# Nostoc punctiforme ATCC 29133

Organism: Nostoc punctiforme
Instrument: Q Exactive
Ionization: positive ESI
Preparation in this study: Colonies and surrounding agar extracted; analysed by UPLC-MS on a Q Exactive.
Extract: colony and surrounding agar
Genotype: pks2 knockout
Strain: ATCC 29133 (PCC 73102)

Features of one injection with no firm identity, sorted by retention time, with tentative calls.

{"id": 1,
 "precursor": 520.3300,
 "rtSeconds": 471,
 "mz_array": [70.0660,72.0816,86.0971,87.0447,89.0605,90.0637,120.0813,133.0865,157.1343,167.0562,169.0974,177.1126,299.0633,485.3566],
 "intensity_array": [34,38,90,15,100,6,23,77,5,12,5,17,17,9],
 "annotation": ["","","","C4H7O2+","C4H9O2+","","","C6H13O3+","","C5H11O6+","","C8H17O4+","",""]}
Annotation: Ion formula probably C22H50NO12+. Likely class: Organooxygen compounds.

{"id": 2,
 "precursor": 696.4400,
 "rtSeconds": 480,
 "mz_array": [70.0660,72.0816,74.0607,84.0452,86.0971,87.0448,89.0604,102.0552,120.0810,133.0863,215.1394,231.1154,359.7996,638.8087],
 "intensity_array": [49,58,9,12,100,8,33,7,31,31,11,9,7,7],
 "annotation": ["","","","","","C4H7O2+","C4H9O2+","","","C6H13O3+","","","",""]}
Annotation: Ion formula probably C30H66NO16+.

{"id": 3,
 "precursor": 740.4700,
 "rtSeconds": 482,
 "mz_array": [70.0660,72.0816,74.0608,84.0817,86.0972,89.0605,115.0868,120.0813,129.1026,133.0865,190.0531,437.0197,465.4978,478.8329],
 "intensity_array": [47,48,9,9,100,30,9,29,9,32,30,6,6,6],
 "annotation": ["","","","","","C4H9O2+","","","","C6H13O3+","","","",""]}
Annotation: Ion formula probably C32H70NO17+. A better scan would help confirm this.

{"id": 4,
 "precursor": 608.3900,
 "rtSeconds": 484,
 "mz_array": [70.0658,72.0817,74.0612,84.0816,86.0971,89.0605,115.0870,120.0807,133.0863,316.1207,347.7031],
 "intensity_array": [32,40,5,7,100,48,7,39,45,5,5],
 "annotation": ["","","","","","C4H9O2+","","","C6H13O3+","",""]}
Annotation: Ion formula probably C26H58NO14+.

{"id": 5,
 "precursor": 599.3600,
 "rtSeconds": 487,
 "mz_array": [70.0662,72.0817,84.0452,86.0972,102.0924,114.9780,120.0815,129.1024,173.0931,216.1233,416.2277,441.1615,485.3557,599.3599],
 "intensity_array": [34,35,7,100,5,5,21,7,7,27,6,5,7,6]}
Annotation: By mass alone: 120.0815 C8H10N+, 102.0924 C5H12NO+, 86.0972 C5H12N+, 84.0452 C4H6NO+, 72.0817 C4H10N+, 70.0662 C4H8N+. Often a marker: 120.0815 (phenylalanine immonium), 86.0972 (leucine or isoleucine immonium), 70.0662 (proline immonium); isomers are possible.

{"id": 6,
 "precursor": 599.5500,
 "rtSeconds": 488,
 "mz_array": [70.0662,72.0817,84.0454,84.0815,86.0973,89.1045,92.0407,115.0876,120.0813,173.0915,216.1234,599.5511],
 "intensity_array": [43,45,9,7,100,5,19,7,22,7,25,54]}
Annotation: Formula candidates: C39H71N2O2+, score 0.77. Assuming C39H71N2O2+: assigned ions: 120.0813 C8H10N+, 115.0876 C5H11N2O+, 86.0973 C5H12N+, 84.0815 C5H10N+, 84.0454 C4H6NO+, 72.0817 C4H10N+, 70.0662 C4H8N+.

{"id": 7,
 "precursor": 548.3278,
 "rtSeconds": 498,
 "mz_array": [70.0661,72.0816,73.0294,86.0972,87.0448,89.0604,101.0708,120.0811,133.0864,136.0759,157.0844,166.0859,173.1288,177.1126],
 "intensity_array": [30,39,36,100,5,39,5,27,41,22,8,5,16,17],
 "annotation": ["","","C3H5O2+","","C4H7O2+","C4H9O2+","","","C6H13O3+","","","","","C8H17O4+"]}
Annotation: Ion formula probably C23H50NO13+. A better scan would help confirm this.

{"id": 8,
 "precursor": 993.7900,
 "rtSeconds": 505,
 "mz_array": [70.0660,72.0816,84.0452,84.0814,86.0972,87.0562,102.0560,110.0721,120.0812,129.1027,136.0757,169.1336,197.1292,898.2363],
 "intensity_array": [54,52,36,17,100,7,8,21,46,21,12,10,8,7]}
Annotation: By mass alone: 120.0812 C8H10N+, 102.0560 C4H8NO2+, 87.0562 C3H7N2O+, 86.0972 C5H12N+, 84.0814 C5H10N+, 84.0452 C4H6NO+, 72.0816 C4H10N+, 70.0660 C4H8N+. Often a marker: 120.0812 (phenylalanine immonium), 86.0972 (leucine or isoleucine immonium), 84.0814 (lysine or pipecolate immonium); isomers are possible.

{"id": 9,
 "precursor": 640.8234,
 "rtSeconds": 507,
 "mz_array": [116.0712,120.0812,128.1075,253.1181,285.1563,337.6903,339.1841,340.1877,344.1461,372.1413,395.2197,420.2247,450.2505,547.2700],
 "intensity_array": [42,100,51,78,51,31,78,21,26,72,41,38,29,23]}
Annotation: By mass alone: 120.0812 C8H10N+, 116.0712 C5H10NO2+. Often a marker: 120.0812 (phenylalanine immonium); isomers are possible.

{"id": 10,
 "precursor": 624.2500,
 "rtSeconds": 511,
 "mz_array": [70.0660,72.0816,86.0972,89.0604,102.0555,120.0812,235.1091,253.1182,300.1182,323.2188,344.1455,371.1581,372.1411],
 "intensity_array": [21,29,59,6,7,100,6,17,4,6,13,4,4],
 "annotation": ["C4H8N+","C4H10N+","C5H12N+","C4H9O2+","C4H8NO2+","C8H10N+","C12H15N2O3+","","","C14H31N2O6+","C14H22N3O7+","","C15H22N3O8+"]}
Annotation: Likely formula C27H37N5O12 ([M+H]+, ion C27H38N5O12+).

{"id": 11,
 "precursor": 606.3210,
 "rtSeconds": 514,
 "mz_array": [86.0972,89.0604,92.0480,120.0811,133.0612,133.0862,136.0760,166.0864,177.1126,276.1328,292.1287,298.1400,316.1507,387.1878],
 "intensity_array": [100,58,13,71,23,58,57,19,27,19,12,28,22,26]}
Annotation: By mass alone: 120.0811 C8H10N+, 89.0604 C4H9O2+, 86.0972 C5H12N+. Often a marker: 120.0811 (phenylalanine immonium), 89.0604 (polyethylene glycol unit), 86.0972 (leucine or isoleucine immonium); isomers are possible.

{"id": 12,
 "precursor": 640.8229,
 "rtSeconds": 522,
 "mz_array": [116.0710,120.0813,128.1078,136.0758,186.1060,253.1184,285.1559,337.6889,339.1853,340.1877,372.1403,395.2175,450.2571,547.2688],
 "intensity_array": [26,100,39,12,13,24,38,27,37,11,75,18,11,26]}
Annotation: By mass alone: 120.0813 C8H10N+, 116.0710 C5H10NO2+. Often a marker: 120.0813 (phenylalanine immonium); isomers are possible.

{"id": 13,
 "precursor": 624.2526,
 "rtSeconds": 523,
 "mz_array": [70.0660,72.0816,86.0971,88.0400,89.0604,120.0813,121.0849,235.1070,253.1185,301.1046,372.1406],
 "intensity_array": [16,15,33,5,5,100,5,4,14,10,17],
 "annotation": ["C4H8N+","C4H10N+","C5H12N+","C3H6NO2+","C4H9O2+","C8H10N+","","","C12H17N2O4+","",""]}
Annotation: Likely formula C27H37N5O12 ([M+H]+, ion C27H38N5O12+).

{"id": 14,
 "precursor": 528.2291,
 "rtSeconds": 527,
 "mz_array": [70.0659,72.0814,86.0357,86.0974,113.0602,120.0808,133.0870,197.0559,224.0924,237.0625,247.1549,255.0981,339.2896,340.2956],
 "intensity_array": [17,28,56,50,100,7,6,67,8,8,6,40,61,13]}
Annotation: By mass alone: 133.0870 C6H13O3+, 120.0808 C8H10N+, 86.0974 C5H12N+, 72.0814 C4H10N+, 70.0659 C4H8N+. Often a marker: 86.0974 (leucine or isoleucine immonium), 70.0659 (proline immonium); isomers are possible.

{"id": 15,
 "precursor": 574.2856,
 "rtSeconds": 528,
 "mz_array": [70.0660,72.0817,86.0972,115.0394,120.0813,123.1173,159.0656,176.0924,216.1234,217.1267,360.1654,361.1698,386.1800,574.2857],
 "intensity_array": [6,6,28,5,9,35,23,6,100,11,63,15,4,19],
 "annotation": ["C4H8N+","C4H10N+","C5H12N+","C5H7O3+","C8H10N+","C9H15+","C7H11O4+","C7H14NO4+","C10H18NO4+","","C16H26NO8+","","","precursor"]}
Annotation: Ion formula probably C27H44NO12+.
